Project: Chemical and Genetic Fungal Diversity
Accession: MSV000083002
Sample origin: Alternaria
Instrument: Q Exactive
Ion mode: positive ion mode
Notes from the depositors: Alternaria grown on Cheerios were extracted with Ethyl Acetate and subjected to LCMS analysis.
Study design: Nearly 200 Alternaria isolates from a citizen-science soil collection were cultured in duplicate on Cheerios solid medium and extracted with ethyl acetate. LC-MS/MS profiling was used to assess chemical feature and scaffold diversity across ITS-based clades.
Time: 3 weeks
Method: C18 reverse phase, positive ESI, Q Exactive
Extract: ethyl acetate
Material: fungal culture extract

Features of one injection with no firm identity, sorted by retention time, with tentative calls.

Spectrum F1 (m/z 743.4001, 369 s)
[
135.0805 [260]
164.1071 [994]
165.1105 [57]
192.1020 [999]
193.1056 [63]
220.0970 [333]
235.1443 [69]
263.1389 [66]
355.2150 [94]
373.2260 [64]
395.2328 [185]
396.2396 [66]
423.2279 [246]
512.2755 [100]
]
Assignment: Tentative composition C42H55N4O8+. Estimated probability 0.78.
Fragment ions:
135.0805: C9H11O+
164.1071: C10H14NO+
192.1020: C11H14NO2+
220.0970: C12H14NO3+
235.1443: C13H19N2O2+
263.1389: C14H19N2O3+
395.2328: C24H31N2O3+
396.2396: C21H34NO6+
423.2279: C25H31N2O4+
512.2755: C28H38N3O6+

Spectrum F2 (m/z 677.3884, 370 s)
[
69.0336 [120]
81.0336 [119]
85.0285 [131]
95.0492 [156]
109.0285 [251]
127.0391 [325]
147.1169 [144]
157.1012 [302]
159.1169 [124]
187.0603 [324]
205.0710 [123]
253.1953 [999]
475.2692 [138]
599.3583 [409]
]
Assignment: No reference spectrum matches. Tentative formulas, best first: C37H57O11+ (96% of fragment height). Top candidate: [M+H]+ of C37H56O11. Assuming C37H57O11+: fragment formulas: 599.3583 C35H51O8+, 475.2692 C27H39O7+, 253.1953 C19H25+, 205.0710 C8H13O6+, 187.0603 C8H11O5+, 159.1169 C12H15+, 157.1012 C12H13+, 147.1169 C11H15+, 127.0391 C6H7O3+, 109.0285 C6H5O2+, 95.0492 C6H7O+, 85.0285 C4H5O2+, 81.0336 C5H5O+, 69.0336 C4H5O+.

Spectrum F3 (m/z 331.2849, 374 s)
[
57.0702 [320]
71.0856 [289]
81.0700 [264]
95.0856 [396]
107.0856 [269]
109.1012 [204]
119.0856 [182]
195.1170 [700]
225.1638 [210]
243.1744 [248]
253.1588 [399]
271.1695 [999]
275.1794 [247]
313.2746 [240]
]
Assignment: The ion is C19H39O4+.

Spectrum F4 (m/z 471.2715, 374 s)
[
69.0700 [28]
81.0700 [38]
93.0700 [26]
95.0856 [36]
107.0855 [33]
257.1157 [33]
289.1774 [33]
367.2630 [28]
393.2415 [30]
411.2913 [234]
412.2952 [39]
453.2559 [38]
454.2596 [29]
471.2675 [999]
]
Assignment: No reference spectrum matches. No confident formula. Fragments with one fitting formula: 107.0855 C8H11+, 95.0856 C7H11+, 93.0700 C7H9+, 81.0700 C6H9+, 69.0700 C5H9+.

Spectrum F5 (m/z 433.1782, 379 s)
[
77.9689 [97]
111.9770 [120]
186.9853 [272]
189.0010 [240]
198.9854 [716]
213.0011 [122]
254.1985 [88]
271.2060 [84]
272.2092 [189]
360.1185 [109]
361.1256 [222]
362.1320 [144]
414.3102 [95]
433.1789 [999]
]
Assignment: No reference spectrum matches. No confident formula.

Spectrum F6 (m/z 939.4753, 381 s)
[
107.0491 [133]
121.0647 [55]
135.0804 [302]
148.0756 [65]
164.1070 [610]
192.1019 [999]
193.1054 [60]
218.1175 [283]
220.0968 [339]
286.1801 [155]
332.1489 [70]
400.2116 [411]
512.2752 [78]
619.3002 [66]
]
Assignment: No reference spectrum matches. No confident formula. Fragments with one fitting formula: 164.1070 C10H14NO+, 135.0804 C9H11O+, 121.0647 C8H9O+, 107.0491 C7H7O+.

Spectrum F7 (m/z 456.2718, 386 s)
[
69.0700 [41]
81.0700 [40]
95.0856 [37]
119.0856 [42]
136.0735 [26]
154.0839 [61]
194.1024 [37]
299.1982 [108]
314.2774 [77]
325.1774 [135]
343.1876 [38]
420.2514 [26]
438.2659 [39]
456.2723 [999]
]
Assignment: Tentative composition C25H39NNaO5+. Estimated probability 0.59.
Fragment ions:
69.0700: C5H9+
81.0700: C6H9+
95.0856: C7H11+
119.0856: C9H11+
136.0735: C6H11NNaO+
154.0839: C6H13NNaO2+
194.1024: C7H16NO5+
299.1982: C18H28NaO2+ loss of C7H11NO3
325.1774: C19H26NaO3+ loss of C6H13NO2
343.1876: C19H28NaO4+ loss of C6H11NO
456.2723: C25H39NNaO5+ (precursor)

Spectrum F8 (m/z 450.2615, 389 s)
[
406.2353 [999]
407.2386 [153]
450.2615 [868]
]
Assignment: Tentative composition C26H37NNaO4+. This ion alone may not settle the call. Estimated probability 0.72.
Fragment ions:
406.2353: C24H33NNaO3+ loss of C2H4O
450.2615: C26H37NNaO4+ (precursor)

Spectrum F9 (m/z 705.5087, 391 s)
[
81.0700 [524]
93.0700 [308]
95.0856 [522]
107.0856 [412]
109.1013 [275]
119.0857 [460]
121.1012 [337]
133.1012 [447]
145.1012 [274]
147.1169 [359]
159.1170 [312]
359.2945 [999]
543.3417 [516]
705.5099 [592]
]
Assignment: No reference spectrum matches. Tentative formulas, best first: C45H69O6+ (90% of fragment height). Top candidate: [M+H]+ of C45H68O6. Assuming C45H69O6+: main product ions: 359.2945 C24H39O2+, 159.1170 C12H15+, 147.1169 C11H15+, 145.1012 C11H13+, 133.1012 C10H13+, 119.0857 C9H11+, 109.1013 C8H13+, 107.0856 C8H11+, 95.0856 C7H11+, 93.0700 C7H9+, 81.0700 C6H9+.

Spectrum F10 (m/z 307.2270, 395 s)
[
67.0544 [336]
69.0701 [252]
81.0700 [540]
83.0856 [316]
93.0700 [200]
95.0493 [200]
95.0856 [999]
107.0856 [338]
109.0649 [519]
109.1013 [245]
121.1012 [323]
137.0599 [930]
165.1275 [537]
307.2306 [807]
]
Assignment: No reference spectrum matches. No confident formula. Fragments with one fitting formula: 165.1275 C11H17O+, 109.1013 C8H13+, 109.0649 C7H9O+, 107.0856 C8H11+, 95.0856 C7H11+, 95.0493 C6H7O+, 93.0700 C7H9+, 83.0856 C6H11+, 81.0700 C6H9+, 69.0701 C5H9+, 67.0544 C5H7+.

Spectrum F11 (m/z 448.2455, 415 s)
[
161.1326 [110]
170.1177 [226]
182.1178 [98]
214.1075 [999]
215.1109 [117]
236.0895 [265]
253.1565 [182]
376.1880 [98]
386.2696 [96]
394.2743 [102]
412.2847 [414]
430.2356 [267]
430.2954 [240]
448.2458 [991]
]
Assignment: Tentative composition C26H35NNaO4+. This ion alone may not settle the call. Estimated probability 0.87.
Fragment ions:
161.1326: C12H17+
170.1177: C9H16NO2+
182.1178: C10H16NO2+
214.1075: C10H16NO4+
236.0895: C10H15NNaO4+
253.1565: C16H22NaO+ loss of C10H13NO3
376.1880: C22H27NNaO3+ loss of C4H8O
430.2356: C26H33NNaO3+ loss of H2O
448.2458: C26H35NNaO4+ (precursor)

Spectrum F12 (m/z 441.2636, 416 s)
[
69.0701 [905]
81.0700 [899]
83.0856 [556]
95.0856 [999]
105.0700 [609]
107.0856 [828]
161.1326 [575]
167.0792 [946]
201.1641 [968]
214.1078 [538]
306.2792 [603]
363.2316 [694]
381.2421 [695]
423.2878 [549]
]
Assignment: Tentative composition C27H37O5+. Estimated probability 0.78.
Fragment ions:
69.0701: C5H9+
81.0700: C6H9+
83.0856: C6H11+
95.0856: C7H11+
105.0700: C8H9+
107.0856: C8H11+
161.1326: C12H17+
201.1641: C15H21+
363.2316: C25H31O2+ loss of C2H6O3
381.2421: C25H33O3+ loss of C2H4O2

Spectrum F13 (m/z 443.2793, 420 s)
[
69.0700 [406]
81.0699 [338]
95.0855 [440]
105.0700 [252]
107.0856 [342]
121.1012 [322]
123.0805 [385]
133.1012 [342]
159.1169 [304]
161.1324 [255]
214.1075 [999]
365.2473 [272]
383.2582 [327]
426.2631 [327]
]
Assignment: The ion is C27H39O5+. Estimated probability 0.94.
Fragment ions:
69.0700: C5H9+
81.0699: C6H9+
95.0855: C7H11+
105.0700: C8H9+
107.0856: C8H11+
123.0805: C8H11O+
133.1012: C10H13+
159.1169: C12H15+
161.1324: C12H17+
365.2473: C25H33O2+ loss of C2H6O3
383.2582: C25H35O3+ loss of C2H4O2

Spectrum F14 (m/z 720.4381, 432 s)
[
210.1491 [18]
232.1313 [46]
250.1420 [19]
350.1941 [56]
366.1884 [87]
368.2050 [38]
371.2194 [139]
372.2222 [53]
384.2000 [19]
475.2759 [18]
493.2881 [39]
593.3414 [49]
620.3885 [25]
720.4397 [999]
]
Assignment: Tentative composition C36H63N3NaO10+. Estimated probability 0.59.
Fragment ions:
210.1491: C12H20NO2+
232.1313: C12H19NNaO2+
250.1420: C12H21NNaO3+
350.1941: C17H29NNaO5+
368.2050: C17H31NNaO6+
384.2000: C17H31NNaO7+
493.2881: C24H42N2NaO7+
720.4397: C36H63N3NaO10+ (precursor)

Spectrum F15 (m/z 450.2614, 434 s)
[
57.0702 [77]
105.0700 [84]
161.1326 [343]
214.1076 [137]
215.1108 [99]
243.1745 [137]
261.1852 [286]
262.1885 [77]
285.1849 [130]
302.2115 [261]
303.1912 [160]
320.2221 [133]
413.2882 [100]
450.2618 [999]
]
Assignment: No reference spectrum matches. No confident formula. Fragments with one fitting formula: 161.1326 C12H17+, 105.0700 C8H9+, 57.0702 C4H9+.
